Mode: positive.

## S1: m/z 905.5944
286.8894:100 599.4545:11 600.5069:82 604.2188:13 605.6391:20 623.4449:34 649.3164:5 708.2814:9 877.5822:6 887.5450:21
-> Ion formula probably C47H87NO13P+. What was isolated is the M+1 isotope of that ion. Observed at 637 s.

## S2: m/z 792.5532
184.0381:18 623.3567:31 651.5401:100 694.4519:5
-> Likely formula C45H78NO8P ([M+H]+, ion C45H79NO8P+). Observed at 604 s.
Fragment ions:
651.5401 C43H71O4+

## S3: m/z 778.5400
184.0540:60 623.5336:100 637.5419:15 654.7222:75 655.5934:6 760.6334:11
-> Ion formula probably C44H77NO8P+. Observed at 516 s.

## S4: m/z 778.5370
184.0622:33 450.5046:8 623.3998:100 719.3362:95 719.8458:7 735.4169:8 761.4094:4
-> A weak lead: PC 36:6, C44H76NO8P, [M+H]+. A better scan would help confirm this. Observed at 661 s.
Fragment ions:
184.0622 C8H10NO4+
450.5046 C31H64N+

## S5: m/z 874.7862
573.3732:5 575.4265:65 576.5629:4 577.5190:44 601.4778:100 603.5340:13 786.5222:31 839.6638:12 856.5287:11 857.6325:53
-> Ion formula probably C55H104NO6+. Much of the strong signal is not assigned to this ion. Observed at 474 s.

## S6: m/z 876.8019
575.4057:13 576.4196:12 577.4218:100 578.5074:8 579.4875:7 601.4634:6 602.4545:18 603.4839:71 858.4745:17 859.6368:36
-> Ion formula probably C55H106NO6+. A better scan would help confirm this. Much of the strong signal is not assigned to this ion. Observed at 423 s.

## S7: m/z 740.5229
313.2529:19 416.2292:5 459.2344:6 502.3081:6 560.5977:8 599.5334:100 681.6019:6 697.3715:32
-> A weak lead: PA 38:5, C41H71O8P, [M+NH4]+. Observed at 551 s.
Fragment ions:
313.2529 C22H33O+

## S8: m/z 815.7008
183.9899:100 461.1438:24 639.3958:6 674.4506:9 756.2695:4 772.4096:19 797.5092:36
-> Ion formula probably C47H96N2O6P+. Much of the strong signal is not assigned to this ion. Observed at 597 s.

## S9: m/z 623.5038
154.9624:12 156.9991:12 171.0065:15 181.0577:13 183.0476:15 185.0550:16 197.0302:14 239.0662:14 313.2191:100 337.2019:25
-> Ion formula probably C41H67O4+. A better scan would help confirm this. Much of the strong signal is not assigned to this ion. Observed at 548 s.

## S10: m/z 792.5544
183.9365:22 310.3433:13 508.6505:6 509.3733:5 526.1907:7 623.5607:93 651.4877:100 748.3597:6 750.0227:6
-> Ion formula probably C45H79NO8P+. A better scan would help confirm this. Observed at 666 s.
Fragment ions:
509.3733 C30H54O4P+
623.5607 C39H75O5+

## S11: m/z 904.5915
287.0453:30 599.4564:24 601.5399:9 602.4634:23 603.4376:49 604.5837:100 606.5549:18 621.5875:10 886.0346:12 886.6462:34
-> Ion formula probably C47H87NO13P+. Observed at 489 s.
Fragment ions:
287.0453 C15H12O4P+
599.4564 C34H63O8+
601.5399 C36H73O6+
602.4634 C33H64NO8+
603.4376 C33H64O7P+
621.5875 C40H77O4+

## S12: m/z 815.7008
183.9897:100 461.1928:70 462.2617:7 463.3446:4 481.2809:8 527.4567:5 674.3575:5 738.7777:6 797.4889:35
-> Ion formula probably C47H96N2O6P+. A better scan would help confirm this. Much of the strong signal is not assigned to this ion. Observed at 532 s.

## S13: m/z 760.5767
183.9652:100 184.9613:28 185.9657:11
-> A weak lead: PC 34:2, C42H80NO8P, [M+H]+. What was isolated is the M+2 isotope of that ion. Observed at 717 s.

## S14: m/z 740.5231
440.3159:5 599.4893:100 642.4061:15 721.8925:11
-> Ion formula probably C41H75NO8P+. Observed at 482 s.

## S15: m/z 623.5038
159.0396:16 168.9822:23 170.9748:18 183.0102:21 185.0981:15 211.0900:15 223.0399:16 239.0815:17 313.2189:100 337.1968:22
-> Ion formula probably C41H67O4+. A better scan would help confirm this. Much of the strong signal is not assigned to this ion. Observed at 611 s.

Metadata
Species: Mus musculus
MS platform: LTQ-FT Thermo Scientific
Preparation in this study: Lipid droplets isolated from mouse liver, lipids extracted, diluted 1:50 for TG and 1:3 for phospholipids; reverse-phase C18 UHPLC (Hypersil GOLD) with positive ESI on LTQ-FT Ultra.
Study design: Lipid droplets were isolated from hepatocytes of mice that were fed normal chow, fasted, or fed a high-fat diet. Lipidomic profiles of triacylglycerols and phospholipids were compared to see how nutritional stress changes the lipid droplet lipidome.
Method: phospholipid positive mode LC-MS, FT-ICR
Material: hepatocyte lipid droplets
Genotype: wild type
Treatment: fasted, normal chow diet
Project: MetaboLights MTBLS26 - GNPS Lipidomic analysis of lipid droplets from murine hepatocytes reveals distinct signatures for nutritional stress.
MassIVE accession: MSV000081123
